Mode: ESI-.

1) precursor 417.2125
59.0139 (999, C2H3O2-), 113.0607 (178, C6H9O2-), 87.0089 (142, C3H3O3-), 122.0027 (95), 163.8665 (91)
ID: Best ion formula, uncertain: C20H33O9-. Eluted at 420 s. CE 30.

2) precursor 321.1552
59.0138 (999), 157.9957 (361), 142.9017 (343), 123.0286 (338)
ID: Best ion formula, uncertain: C14H25O8-. Eluted at 420 s. CE 30.

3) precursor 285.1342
59.0138 (999, C2H3O2-), 87.0087 (633, C3H3O3- (loss of C11H18O3)), 267.1968 (417)
ID: Best ion formula, uncertain: C14H21O6-. The spectrum may be mixed. Eluted at 421 s. CE 30.

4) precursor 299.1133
59.0139 (999, C2H3O2-), 299.1137 (532, precursor), 87.0085 (488, C3H3O3-), 206.0016 (453), 113.0608 (423, C6H9O2- (loss of C8H10O5)), 237.2188 (352)
ID: Best ion formula, uncertain: C14H19O7-. The spectrum may be mixed. Eluted at 419 s. CE 30.

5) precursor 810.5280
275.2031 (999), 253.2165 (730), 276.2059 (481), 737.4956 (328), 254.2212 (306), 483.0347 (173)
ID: Best ion formula, uncertain: C44H77NO10P-. Eluted at 419 s. CE 30.

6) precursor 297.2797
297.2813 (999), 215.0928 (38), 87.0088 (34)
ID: Best ion formula, uncertain: C19H37O2-. The spectrum may be mixed. Eluted at 420 s. CE 30.

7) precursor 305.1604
59.0136 (999, C2H3O2-), 113.0609 (447, C6H9O2- (loss of C8H16O5)), 95.0502 (243, C6H7O-), 221.7529 (203), 81.9709 (202), 114.0006 (181)
ID: Composition C14H25O7-; not identified further. A better scan would help confirm this. Eluted at 419 s. CE 30.

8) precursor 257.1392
257.1403 (999, precursor), 153.0926 (424, C9H13O2- (loss of C4H8O3)), 197.0827 (331, C10H13O4- (loss of C3H8O)), 73.0298 (291, C3H5O2- (loss of C10H16O3)), 87.0086 (275, C3H3O3- (loss of C10H18O2)), 155.0719 (258, C8H11O3- (loss of C5H10O2)), 59.0138 (251, C2H3O2- (loss of C11H18O3)), 221.8828 (246), 139.0763 (233, C8H11O2- (loss of C5H10O3)), 167.0375 (222)
ID: Best ion formula, uncertain: C13H21O5-. The spectrum may be mixed. Eluted at 419 s. CE 30.

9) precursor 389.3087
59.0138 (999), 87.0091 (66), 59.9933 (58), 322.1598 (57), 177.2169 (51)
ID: Tentative formulas, best first: C22H45O3S- (64% of fragment height). The spectrum may be mixed. Eluted at 419 s. CE 30.

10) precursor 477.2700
59.0139 (999, C2H3O2-), 97.0660 (544, C6H9O-), 99.0447 (404, C5H7O2-), 90.9255 (237)
ID: Best ion formula, uncertain: C23H41O10-. The spectrum may be mixed. Eluted at 419 s. CE 30.

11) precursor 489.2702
59.0139 (999, C2H3O2-), 87.0087 (580, C3H3O3-), 79.0455 (376), 202.1203 (364), 129.0447 (358)
ID: Best ion formula, uncertain: C24H41O10-. Another ion of the same compound would help confirm this. The spectrum may be mixed. Eluted at 420 s. CE 30.

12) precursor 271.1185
271.1197 (999, precursor), 87.0089 (551, C3H3O3- (loss of C10H16O3)), 59.0139 (467, C2H3O2-), 183.1032 (432, C10H15O3- (loss of C3H4O3)), 73.0299 (341, C3H5O2- (loss of C10H14O4)), 173.0467 (341), 99.0452 (315, C5H7O2- (loss of C8H12O4)), 96.0779 (287)
ID: Composition C13H19O6-; not identified further. A better scan would help confirm this. Eluted at 420 s. CE 30.

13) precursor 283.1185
239.2011 (999), 83.0500 (924, C5H7O-), 99.0448 (672, C5H7O2- (loss of C9H12O4))
ID: Best ion formula, uncertain: C14H19O6-. A better scan would help confirm this. The spectrum may be mixed. Eluted at 421 s. CE 30.

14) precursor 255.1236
255.1254 (999, precursor), 87.0091 (930, C3H3O3- (loss of C10H16O2)), 211.1339 (823, C12H19O3- (loss of CO2)), 123.0803 (774)
ID: Best ion formula, uncertain: C13H19O5-. The spectrum may be mixed. Eluted at 419 s. CE 30.
Possible structures for C13H20O5 [M-H]- (probability): Tricladic acid A, C=C(C(=O)O)C(=CCCCCCC(C)O)C(=O)O: 0.09; Tricladic acid B, C=C(C(=O)O)C(=CCCCCC(O)CC)C(=O)O: 0.06; something else: 0.85

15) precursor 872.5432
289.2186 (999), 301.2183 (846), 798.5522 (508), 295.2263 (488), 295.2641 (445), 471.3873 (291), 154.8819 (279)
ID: Best ion formula, uncertain: C49H79NO10P-. A better scan would help confirm this. Eluted at 421 s. CE 30.

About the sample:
Acquired on: Thermo Orbitrap ID-X Tribrid
This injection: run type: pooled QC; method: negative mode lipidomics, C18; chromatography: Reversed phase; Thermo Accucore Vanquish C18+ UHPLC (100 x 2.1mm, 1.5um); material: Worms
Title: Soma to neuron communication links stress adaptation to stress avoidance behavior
